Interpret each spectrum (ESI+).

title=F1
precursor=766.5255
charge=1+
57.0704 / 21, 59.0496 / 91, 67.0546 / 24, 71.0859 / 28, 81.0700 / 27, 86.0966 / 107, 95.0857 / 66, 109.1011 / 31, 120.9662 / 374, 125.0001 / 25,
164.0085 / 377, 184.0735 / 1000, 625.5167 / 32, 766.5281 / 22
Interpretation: Small ions: 95.0857 C7H11+, 86.0966 C5H12N+, 59.0496 C3H7O+. Observed at 8.6 min.

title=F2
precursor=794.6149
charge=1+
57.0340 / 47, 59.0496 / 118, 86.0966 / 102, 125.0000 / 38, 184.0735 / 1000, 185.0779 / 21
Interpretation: Small ions: 86.0966 C5H12N+, 59.0496 C3H7O+. Observed at 8.9 min.

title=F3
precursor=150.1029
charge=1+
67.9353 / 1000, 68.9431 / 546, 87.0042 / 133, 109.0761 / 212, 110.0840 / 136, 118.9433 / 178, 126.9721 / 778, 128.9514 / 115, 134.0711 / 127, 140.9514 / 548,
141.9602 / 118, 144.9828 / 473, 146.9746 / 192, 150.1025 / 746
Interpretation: The ion is C8H12N3+. A better scan would help confirm this. Some main peaks are unassigned, so the spectrum may be mixed. Observed at 11.8 min.

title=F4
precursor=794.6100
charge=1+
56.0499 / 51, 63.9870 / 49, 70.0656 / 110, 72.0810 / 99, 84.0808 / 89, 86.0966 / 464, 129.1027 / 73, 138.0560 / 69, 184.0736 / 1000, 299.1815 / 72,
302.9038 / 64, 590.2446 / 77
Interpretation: Small ions: 129.1027 C6H13N2O+, 86.0966 C5H12N+, 84.0808 C5H10N+, 72.0810 C4H10N+, 70.0656 C4H8N+, 56.0499 C3H6N+. Observed at 11.9 min.

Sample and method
Organism or sample type: Mus musculus
Instrument: Q Exactive
Run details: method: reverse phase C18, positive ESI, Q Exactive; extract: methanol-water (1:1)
Title: ABX 3D Mouse Plates 1-16
Tags: 3DMouse
